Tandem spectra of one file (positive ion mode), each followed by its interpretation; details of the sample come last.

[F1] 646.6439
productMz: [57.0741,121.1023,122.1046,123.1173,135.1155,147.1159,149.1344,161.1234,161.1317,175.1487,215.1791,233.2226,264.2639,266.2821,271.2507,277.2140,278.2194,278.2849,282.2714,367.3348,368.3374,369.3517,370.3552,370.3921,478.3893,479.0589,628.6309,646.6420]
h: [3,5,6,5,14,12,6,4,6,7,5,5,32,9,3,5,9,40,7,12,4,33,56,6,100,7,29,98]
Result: Mass differences fit H2O to 628.6309. Small ions: 161.1317 C12H17+. RT 9.1 min.

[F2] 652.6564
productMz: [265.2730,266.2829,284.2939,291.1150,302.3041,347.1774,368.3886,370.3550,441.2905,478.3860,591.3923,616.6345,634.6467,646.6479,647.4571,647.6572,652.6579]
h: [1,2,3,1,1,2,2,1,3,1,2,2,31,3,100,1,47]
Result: Tentative composition C42H86NO3+. Much of the strong signal is not assigned to this ion. RT 9.1 min.

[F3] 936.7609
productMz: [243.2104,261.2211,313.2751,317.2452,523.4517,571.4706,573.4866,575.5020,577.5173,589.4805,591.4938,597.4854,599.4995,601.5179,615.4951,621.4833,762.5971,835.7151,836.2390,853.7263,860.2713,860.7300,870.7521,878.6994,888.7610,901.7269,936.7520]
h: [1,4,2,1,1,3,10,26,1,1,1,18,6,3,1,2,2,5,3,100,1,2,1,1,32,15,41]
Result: Tentative composition C57H103NNaO7+. This ion alone may not settle the call. Confidence 0.50. RT 9.1 min.

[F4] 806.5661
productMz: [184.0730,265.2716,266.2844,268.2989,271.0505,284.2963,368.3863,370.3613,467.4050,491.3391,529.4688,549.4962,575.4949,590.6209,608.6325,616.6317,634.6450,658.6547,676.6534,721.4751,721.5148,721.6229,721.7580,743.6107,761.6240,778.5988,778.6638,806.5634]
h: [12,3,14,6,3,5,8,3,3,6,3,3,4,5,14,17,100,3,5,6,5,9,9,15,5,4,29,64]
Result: Tentative composition C44H82NNaO8P+. This ion alone may not settle the call. Much of the strong signal is not assigned to this ion. RT 9.0 min.

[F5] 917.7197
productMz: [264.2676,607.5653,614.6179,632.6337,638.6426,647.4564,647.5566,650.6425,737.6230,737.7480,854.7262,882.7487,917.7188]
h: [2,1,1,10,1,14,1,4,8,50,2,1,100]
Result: Tentative composition C57H98NaO7+. This ion alone may not settle the call. RT 9.0 min.

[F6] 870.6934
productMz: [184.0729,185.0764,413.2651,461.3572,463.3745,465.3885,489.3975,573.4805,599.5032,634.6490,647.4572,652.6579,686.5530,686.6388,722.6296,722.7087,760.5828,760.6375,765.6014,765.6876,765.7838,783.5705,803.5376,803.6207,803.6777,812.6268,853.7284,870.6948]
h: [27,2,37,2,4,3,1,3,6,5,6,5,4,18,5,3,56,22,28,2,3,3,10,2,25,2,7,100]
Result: A weak lead: PC 42:2, C50H96NO8P, [M+H]+. Confidence 0.64. RT 9.1 min.
Peak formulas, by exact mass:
- 870.6948 precursor
- 765.6014 C45H84NO6P+•
- 760.6375 C47H87NO4P+ (C3H10O4 lost)
- 760.5828 C42H83NO8P+ (C8H14 lost)
- 652.6579 C42H86NO3+
- 634.6490 C42H84NO2+
- 463.3745 C29H51O4+
- 413.2651 C19H42O7P+
- 184.0729 C5H15NO4P+

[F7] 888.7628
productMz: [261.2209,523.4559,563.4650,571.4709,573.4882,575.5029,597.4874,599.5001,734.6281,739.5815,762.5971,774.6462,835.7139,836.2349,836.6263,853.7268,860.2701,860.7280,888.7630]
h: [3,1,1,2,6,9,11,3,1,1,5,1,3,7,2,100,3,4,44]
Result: Ion C55H102NO7+, likely [M+NH4]+ of C55H98O7; structure open. Class: Glycerolipids. Confidence 0.97. RT 9.1 min.
Peak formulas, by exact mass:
- 888.7630 precursor
- 860.7280 C53H98NO7+ (C2H4 lost)
- 853.7268 C55H97O6+ (H2O + NH3 lost)
- 575.5029 C37H67O4+
- 573.4882 C37H65O4+

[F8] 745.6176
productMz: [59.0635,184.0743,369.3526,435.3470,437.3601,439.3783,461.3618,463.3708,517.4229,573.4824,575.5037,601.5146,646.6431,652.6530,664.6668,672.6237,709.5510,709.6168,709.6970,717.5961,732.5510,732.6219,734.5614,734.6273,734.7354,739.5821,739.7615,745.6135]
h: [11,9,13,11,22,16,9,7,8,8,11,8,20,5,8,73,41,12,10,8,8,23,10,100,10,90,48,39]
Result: Tentative composition C42H86N2O6P+. A better scan would help confirm this. Much of the strong signal is not assigned to this ion. RT 9.1 min.

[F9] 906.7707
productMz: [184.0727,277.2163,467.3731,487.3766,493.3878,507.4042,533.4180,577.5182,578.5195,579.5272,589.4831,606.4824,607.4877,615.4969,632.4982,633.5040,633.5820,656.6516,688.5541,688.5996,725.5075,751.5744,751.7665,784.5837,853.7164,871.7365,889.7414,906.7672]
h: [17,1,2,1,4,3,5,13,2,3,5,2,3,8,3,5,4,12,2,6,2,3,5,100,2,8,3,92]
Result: Tentative composition C55H104NO8+. A better scan would help confirm this. RT 9.0 min.

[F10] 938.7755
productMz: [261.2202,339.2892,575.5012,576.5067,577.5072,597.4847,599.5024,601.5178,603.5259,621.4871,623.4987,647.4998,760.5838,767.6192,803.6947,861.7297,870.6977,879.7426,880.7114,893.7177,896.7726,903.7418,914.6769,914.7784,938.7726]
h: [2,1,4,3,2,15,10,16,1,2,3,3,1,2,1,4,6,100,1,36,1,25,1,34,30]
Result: Mass differences fit H2O + NH3 to 903.7418, C2H7N to 893.7177. RT 9.1 min.

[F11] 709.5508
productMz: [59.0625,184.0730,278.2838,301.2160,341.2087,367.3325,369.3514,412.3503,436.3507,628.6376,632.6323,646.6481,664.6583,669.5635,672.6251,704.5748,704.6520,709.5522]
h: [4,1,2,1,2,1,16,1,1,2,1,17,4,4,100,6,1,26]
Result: Composition C47H74NaO3+; not identified further. This ion alone may not settle the call. Much of the strong signal is not assigned to this ion. RT 9.1 min.

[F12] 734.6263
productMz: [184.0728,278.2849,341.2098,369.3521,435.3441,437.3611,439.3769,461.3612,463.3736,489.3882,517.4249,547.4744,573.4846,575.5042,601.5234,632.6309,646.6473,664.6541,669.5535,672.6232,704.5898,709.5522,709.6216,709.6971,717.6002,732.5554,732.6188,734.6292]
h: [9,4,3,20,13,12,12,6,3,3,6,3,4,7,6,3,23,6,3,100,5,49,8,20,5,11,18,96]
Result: Tentative composition C45H84NO6+. RT 9.1 min.

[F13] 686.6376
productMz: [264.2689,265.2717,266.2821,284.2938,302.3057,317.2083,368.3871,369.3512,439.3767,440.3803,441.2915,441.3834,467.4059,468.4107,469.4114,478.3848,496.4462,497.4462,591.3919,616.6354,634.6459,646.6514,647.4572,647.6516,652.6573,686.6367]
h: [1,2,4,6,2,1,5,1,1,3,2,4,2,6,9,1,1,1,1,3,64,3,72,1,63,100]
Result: Composition C43H85NNaO3+; not identified further. This ion alone may not settle the call. RT 9.1 min.

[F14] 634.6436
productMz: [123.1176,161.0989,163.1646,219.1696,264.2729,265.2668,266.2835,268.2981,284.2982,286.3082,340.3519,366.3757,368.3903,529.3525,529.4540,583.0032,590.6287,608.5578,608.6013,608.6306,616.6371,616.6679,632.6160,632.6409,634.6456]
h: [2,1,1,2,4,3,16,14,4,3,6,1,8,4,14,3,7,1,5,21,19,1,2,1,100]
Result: Tentative composition C42H82NO2+. The selected precursor is its M+2 isotope peak. RT 9.0 min.

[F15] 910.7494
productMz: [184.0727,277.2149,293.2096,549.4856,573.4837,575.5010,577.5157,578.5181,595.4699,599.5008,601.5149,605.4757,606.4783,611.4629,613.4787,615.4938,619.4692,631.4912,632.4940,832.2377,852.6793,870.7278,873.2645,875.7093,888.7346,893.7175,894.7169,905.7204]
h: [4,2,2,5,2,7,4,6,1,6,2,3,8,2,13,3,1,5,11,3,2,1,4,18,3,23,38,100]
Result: Composition C57H100NO7+; not identified further. A better scan would help confirm this. RT 9.0 min.

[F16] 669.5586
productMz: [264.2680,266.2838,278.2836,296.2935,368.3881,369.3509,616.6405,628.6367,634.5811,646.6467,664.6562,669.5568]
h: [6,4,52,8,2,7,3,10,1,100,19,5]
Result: Tentative composition C47H73O2+. A better scan would help confirm this. Much of the strong signal is not assigned to this ion. RT 9.1 min.

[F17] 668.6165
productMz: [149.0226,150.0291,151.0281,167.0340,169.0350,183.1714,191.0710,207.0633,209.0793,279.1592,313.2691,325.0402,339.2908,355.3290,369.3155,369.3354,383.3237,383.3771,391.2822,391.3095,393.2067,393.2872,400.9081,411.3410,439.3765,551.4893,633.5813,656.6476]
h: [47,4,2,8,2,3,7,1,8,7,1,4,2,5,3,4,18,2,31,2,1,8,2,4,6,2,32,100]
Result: Tentative composition C41H82NO5+. Much of the strong signal is not assigned to this ion. RT 9.0 min.

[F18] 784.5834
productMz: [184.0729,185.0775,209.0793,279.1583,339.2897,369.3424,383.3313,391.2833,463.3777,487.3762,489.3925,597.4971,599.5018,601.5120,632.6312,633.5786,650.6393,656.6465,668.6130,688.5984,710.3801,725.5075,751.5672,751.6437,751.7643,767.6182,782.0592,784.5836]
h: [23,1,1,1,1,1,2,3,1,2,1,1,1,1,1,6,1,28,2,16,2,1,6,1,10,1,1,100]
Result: Tentative composition C44H83NO8P+. RT 9.0 min.

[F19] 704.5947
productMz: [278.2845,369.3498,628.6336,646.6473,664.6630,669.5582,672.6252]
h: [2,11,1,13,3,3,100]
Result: Composition C47H78NO3+; not identified further. A better scan would help confirm this. Much of the strong signal is not assigned to this ion. RT 9.1 min.

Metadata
Run details: run type: pooled QC
Study: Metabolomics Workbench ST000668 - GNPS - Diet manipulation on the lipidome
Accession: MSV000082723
